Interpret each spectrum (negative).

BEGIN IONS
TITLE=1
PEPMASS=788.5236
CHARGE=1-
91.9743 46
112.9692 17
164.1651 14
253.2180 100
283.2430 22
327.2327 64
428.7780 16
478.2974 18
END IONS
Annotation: Ion C45H75NO8P-, likely [M-H]- of C45H76NO8P; structure open. tR 7.1 min. Collision energy 27.5.
Peak formulas, by exact mass: 253.2180 C16H29O2-; 283.2430 C21H31-
Ranked candidates for C45H76NO8P [M-H]-: 0.30 CCC=CCC=CCC=CCC=CCC=CCC=CCCC(=O)OC(COC(=O)CCCCCCCC=CCCCCCC)COP(=O)(O)OCCN(C)C; 0.21 CCC=CCC=CCC=CCC=CCC=CCC=CCCC(=O)OCC(COP(=O)(O)OCCN(C)C)OC(=O)CCCCCCCC=CCCCCCC; 0.49 something else

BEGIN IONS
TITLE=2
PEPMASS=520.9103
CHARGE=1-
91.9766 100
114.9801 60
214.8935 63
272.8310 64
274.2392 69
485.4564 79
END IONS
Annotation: Reads as inorganic or metal-containing ion. tR 5.8 min. Collision energy 27.5.

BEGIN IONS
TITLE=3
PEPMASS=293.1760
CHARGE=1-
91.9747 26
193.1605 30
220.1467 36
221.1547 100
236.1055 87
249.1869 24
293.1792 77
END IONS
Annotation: Likely CC(C)(C)C1=CC(O)(CCC(=O)O)C=C(C(C)(C)C)C1=O or a close isomer (C17H26O4, [M-H]-). Likely class: Prenol lipids. tR 5.8 min. Collision energy 27.5.
Peak formulas, by exact mass: 193.1605 C13H21O-; 220.1467 C14H20O2-•; 221.1547 C14H21O2- loss of C3H4O2; 236.1055 C13H16O4-•; 249.1869 C16H25O2- loss of CO2; 293.1792 precursor
Ranked candidates for C17H26O4 [M-H]-: 0.43 CC(C)(C)C1=CC(O)(CCC(=O)O)C=C(C(C)(C)C)C1=O; 0.57 something else

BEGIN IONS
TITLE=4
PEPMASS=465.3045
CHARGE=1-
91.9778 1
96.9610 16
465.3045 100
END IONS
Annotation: Likely cholesterol sulfate, CC(C)CCCC(C)C1CCC2C3CC=C4CC(OS(=O)(=O)O)CCC4(C)C3CCC12C or a close isomer (C27H46O4S, [M-H]-). tR 5.0 min. Collision energy 27.5.
Peak formulas, by exact mass: 96.9610 HO4S-; 465.3045 precursor
Ranked candidates for C27H46O4S [M-H]-: 0.41 cholesterol sulfate, CC(C)CCCC(C)C1CCC2C3CC=C4CC(OS(=O)(=O)O)CCC4(C)C3CCC12C; 0.05 CC(CCC(C)(C)C)C1CCC2C3CC=C4CC(OS(=O)(=O)O)CCC4(C)C3CCC12C; 0.54 something else

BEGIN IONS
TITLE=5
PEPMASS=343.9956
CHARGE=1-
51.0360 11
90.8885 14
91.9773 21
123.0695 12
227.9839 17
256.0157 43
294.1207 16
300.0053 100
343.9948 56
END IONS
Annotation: Neutral losses: CO2 to 300.0053. Tentative formulas, best first: C7H11N3O9PS- 0.16. tR 6.4 min. Collision energy 27.5.

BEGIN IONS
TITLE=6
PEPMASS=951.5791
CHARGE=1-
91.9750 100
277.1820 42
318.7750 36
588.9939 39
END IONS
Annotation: Ion C56H84ClO10-, likely [M+Cl]- of C56H84O10; structure open. Likely class: Benzene and substituted derivatives. Another ion of the same compound would help confirm this. tR 5.3 min. Collision energy 27.5.
Peak formulas, by exact mass: 277.1820 C17H25O3-

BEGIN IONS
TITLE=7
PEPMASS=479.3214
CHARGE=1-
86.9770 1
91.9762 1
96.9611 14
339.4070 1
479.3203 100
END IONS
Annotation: Tentatively CC(C)C(C)CCC(C)C1CCC2C3CC=C4CC(OS(=O)(=O)O)CCC4(C)C3CCC12C or a related isomer (C28H48O4S, [M-H]-). tR 5.4 min. Collision energy 27.5.
Peak formulas, by exact mass: 96.9611 HO4S-; 479.3203 precursor
Ranked candidates for C28H48O4S [M-H]-: 0.17 CC(C)C(C)CCC(C)C1CCC2C3CC=C4CC(OS(=O)(=O)O)CCC4(C)C3CCC12C; 0.04 CC1CCC2(C)C(=CCC3C2CCC2(C)C(C(C)CCC(OS(=O)(=O)O)C(C)C)CCC32)C1; 0.04 CC(C)CCCC(C)C1CCC2C1(C)CCC1C3(C)CCC(OS(=O)(=O)O)CC3=CCC12C; 0.04 C=C(CCC(C)C1CCC2C3CCC4CC(OS(=O)(=O)O)CCC4(C)C3CCC12C)C(C)C; 0.71 something else

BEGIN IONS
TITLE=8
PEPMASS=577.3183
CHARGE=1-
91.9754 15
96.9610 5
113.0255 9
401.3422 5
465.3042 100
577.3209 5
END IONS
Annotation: Small ions: 113.0255 C5H5O3-. Tentative formulas, best first: C32H51O5P2- 0.13. tR 5.1 min. Collision energy 27.5.

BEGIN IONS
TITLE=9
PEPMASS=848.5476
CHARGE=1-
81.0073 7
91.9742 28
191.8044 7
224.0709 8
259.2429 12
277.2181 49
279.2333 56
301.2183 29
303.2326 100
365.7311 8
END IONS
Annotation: Ion formula probably C47H79NO10P-. tR 6.8 min. Collision energy 27.5.
Peak formulas, by exact mass: 259.2429 C19H31-; 277.2181 C18H29O2-; 279.2333 C18H31O2-; 301.2183 C20H29O2-; 303.2326 C20H31O2-

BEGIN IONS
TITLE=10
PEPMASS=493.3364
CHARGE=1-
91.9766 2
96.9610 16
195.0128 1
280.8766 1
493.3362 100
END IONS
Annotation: Likely beta-Sitosteryl sulfate, CCC(CCC(C)C1CCC2C3CC=C4CC(OS(=O)(=O)O)CCC4(C)C3CCC12C)C(C)C or a close isomer (C29H50O4S, [M-H]-). tR 5.7 min. Collision energy 27.5.
Peak formulas, by exact mass: 96.9610 HO4S-; 195.0128 C9H7O3S-; 493.3362 precursor
Ranked candidates for C29H50O4S [M-H]-: 0.37 beta-Sitosteryl sulfate, CCC(CCC(C)C1CCC2C3CC=C4CC(OS(=O)(=O)O)CCC4(C)C3CCC12C)C(C)C; 0.11 CCC(CCC(C)C1CCC2C3=CCC4CC(OS(=O)(=O)O)CCC4(C)C3CCC21C)C(C)C; 0.10 CC(C)CCCC(C)C1CCC2(C)C3CC=C4CC(OS(=O)(=O)O)CCC4(C)C3(C)CCC12C; 0.05 CCC(CCC(C)C1CCC2C3C=CC4CC(OS(=O)(=O)O)CCC4(C)C3CCC12C)C(C)C; 0.37 something else

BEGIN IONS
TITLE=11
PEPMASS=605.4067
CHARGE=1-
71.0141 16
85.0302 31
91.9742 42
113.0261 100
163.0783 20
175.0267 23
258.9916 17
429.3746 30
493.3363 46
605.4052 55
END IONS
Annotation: Ion formula probably C35H57O8-. tR 5.7 min. Collision energy 27.5.

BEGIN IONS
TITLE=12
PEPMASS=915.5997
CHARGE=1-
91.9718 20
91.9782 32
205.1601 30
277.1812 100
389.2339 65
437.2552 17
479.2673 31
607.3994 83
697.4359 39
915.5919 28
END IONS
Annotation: Tentatively CC(C)(C)c1cc(CCC(=O)OCC(CO)(COC(=O)CCc2cc(C(C)(C)C)c(O)c(C(C)(C)C)c2)COC(=O)CCc2cc(C(C)(C)C)c(O)c(C(C)(C)C)c2)cc(C(C)(C)C)c1O or a related isomer (C56H84O10, [M-H]-). Likely class: Benzene and substituted derivatives. tR 7.0 min. Collision energy 27.5.
Peak formulas, by exact mass: 205.1601 C14H21O-; 277.1812 C17H25O3-; 389.2339 C23H33O5-; 437.2552 C24H37O7-; 479.2673 C26H39O8-; 607.3994 C38H55O6-; 697.4359 C41H61O9-; 915.5919 precursor
Ranked candidates for C56H84O10 [M-H]-: 0.36 CC(C)(C)c1cc(CCC(=O)OCC(CO)(COC(=O)CCc2cc(C(C)(C)C)c(O)c(C(C)(C)C)c2)COC(=O)CCc2cc(C(C)(C)C)c(O)c(C(C)(C)C)c2)cc(C(C)(C)C)c1O; 0.64 something else

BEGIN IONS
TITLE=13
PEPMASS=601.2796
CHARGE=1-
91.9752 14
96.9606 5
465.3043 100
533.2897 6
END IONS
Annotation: Tentative formulas, best first: C28H45N2O10S- 0.14. tR 5.1 min. Collision energy 27.5.

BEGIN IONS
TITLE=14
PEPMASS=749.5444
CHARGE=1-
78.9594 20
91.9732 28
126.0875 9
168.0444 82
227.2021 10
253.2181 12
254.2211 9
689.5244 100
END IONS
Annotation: Probably SM 33:1;O3, C38H77N2O7P, as [M+HCOO]-. tR 7.2 min. Collision energy 27.5.
Peak formulas, by exact mass: 78.9594 O3P-; 168.0444 C4H11NO4P-; 227.2021 C14H27O2-; 253.2181 C16H29O2-; 689.5244 C37H74N2O7P- loss of C2H4O2

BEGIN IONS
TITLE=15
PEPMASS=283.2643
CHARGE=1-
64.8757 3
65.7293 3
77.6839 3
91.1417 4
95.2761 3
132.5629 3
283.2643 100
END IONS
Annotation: Ion formula probably C18H35O2-. This scan alone may not settle the call. tR 5.9 min. Collision energy 27.5.

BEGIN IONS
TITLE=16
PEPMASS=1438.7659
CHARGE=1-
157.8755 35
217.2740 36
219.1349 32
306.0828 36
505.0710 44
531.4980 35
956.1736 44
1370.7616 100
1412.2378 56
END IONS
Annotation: Ion formula C66H117N3NaO29-; adduct and structure open. Another ion of the same compound would help confirm this. tR 7.2 min. Collision energy 27.5.

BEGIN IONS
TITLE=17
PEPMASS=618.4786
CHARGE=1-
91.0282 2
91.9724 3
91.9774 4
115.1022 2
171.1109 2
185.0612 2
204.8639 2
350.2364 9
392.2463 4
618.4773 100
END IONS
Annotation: Tentatively Sulfobacin A, CC(C)CCCCCCCCCCCC(O)CC(=O)NC(CS(=O)(=O)O)C(O)CCCCCCCCCCCC(C)C or a related isomer (C34H69NO6S, [M-H]-). tR 6.7 min. Collision energy 27.5.
Peak formulas, by exact mass: 185.0612 C12H9O2-; 350.2364 C17H36NO4S-; 392.2463 C19H38NO5S-; 618.4773 precursor
Ranked candidates for C34H69NO6S [M-H]-: 0.58 Sulfobacin A, CC(C)CCCCCCCCCCCC(O)CC(=O)NC(CS(=O)(=O)O)C(O)CCCCCCCCCCCC(C)C; 0.42 something else

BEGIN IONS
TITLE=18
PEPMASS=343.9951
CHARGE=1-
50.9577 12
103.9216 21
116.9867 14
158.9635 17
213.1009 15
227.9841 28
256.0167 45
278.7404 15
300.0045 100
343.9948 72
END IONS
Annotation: Neutral losses: CO2 to 300.0045. tR 5.7 min. Collision energy 27.5.

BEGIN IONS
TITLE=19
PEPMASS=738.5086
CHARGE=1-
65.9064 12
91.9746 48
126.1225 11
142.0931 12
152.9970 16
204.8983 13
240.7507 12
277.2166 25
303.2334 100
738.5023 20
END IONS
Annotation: Probably PE 36:4, C41H74NO8P, as [M-H]-. tR 7.0 min. Collision energy 27.5.
Peak formulas, by exact mass: 152.9970 C3H6O5P-; 277.2166 C18H29O2-; 303.2334 C20H31O2-; 738.5023 precursor

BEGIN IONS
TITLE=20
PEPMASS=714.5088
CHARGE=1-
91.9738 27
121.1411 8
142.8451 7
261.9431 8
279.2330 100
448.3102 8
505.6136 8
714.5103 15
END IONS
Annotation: Probably PE 34:2, C39H74NO8P, as [M-H]-. tR 7.2 min. Collision energy 27.5.
Peak formulas, by exact mass: 279.2330 C18H31O2-; 448.3102 C26H42NO5-; 714.5103 precursor

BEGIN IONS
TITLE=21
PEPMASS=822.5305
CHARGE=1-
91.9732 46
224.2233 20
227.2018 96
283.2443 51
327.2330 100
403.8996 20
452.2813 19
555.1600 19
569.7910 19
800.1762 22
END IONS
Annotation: A weak lead: PC 36:6, C44H76NO8P, [M+HCOO]-. This scan alone may not settle the call. tR 6.9 min. Collision energy 27.5.
Peak formulas, by exact mass: 227.2018 C14H27O2-; 283.2443 C21H31-

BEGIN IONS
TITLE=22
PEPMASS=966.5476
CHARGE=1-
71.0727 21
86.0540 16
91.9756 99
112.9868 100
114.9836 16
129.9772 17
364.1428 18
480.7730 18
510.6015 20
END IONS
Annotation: Ion formula probably C52H82NNaO12P-. Another ion of the same compound would help confirm this. tR 7.2 min. Collision energy 27.5.
Peak formulas, by exact mass: 112.9868 C2H2NaO4-; 129.9772 CHNNaO5-; 364.1428 C18H22NO7-

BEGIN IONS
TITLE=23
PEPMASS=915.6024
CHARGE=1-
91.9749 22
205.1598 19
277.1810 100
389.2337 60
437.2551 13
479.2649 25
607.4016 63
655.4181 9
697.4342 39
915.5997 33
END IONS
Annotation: Tentatively CC(C)(C)c1cc(CCC(=O)OCC(CO)(COC(=O)CCc2cc(C(C)(C)C)c(O)c(C(C)(C)C)c2)COC(=O)CCc2cc(C(C)(C)C)c(O)c(C(C)(C)C)c2)cc(C(C)(C)C)c1O or a related isomer (C56H84O10, [M-H]-). Likely class: Benzene and substituted derivatives. tR 5.3 min. Collision energy 27.5.
Peak formulas, by exact mass: 205.1598 C14H21O-; 277.1810 C17H25O3-; 389.2337 C23H33O5-; 437.2551 C24H37O7-; 479.2649 C26H39O8-; 607.4016 C38H55O6-; 697.4342 C41H61O9-; 915.5997 precursor
Ranked candidates for C56H84O10 [M-H]-: 0.43 CC(C)(C)c1cc(CCC(=O)OCC(CO)(COC(=O)CCc2cc(C(C)(C)C)c(O)c(C(C)(C)C)c2)COC(=O)CCc2cc(C(C)(C)C)c(O)c(C(C)(C)C)c2)cc(C(C)(C)C)c1O; 0.57 something else

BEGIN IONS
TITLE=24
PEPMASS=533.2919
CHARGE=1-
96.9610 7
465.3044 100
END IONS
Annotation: Likely cholesterol sulfate, CC(C)CCCC(C)C1CCC2C3CC=C4CC(OS(=O)(=O)O)CCC4(C)C3CCC12C or a close isomer (C27H46O4S, [M-H+HCOONa]-). Another ion of the same compound would help confirm this. tR 5.0 min. Collision energy 27.5.
Peak formulas, by exact mass: 96.9610 HO4S-

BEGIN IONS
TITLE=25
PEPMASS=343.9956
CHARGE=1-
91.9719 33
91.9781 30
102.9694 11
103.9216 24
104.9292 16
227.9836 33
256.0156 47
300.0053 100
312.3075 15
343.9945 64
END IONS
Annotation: Neutral losses: CO2 to 300.0053. Tentative formulas, best first: C7H11N3O9PS- 0.30. tR 5.3 min. Collision energy 27.5.

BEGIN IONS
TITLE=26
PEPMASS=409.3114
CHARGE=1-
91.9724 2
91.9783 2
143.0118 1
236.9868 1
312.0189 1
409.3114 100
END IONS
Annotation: Ion formula probably C28H41O2-. May be an in-source fragment. tR 5.8 min. Collision energy 27.5.

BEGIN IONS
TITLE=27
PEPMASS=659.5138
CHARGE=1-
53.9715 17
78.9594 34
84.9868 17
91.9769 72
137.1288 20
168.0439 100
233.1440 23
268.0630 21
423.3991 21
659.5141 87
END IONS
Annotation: Ion C36H72N2O6P-, likely [M-H]- of C36H73N2O6P; structure open. tR 7.0 min. Collision energy 27.5.
Peak formulas, by exact mass: 78.9594 O3P-; 168.0439 C4H11NO4P-; 423.3991 C26H51N2O2-; 659.5141 precursor

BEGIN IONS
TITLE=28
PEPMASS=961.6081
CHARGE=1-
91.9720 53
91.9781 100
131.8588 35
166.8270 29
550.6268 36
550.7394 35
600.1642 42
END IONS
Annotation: Ion formula probably C57H85O12-. Another ion of the same compound would help confirm this. Much of the strong signal is not assigned to this ion. tR 5.4 min. Collision energy 27.5.

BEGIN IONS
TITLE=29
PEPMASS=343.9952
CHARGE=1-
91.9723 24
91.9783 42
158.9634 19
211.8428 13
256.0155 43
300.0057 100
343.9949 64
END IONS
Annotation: Neutral losses: CO2 to 300.0057. tR 6.8 min. Collision energy 27.5.

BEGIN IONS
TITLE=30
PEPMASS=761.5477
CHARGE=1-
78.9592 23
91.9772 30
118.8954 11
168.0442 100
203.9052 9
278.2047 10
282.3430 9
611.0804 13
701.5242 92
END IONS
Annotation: Ion C40H78N2O9P-, likely [M+HCOO]- of C39H77N2O7P; structure open. tR 6.7 min. Collision energy 27.5.
Peak formulas, by exact mass: 78.9592 O3P-; 168.0442 C4H11NO4P-; 701.5242 C38H74N2O7P- loss of C2H4O2

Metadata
Organism or sample type: Mus musculus
MS platform: Thermo Q Exactive Orbitrap
Medium: control diet
Material: blood plasma
Treatment: vehicle
Run details: chromatography: Reversed phase; Thermo Acclaim C30 (150 x 2.1mm,3um); diet: ctrl
Dataset: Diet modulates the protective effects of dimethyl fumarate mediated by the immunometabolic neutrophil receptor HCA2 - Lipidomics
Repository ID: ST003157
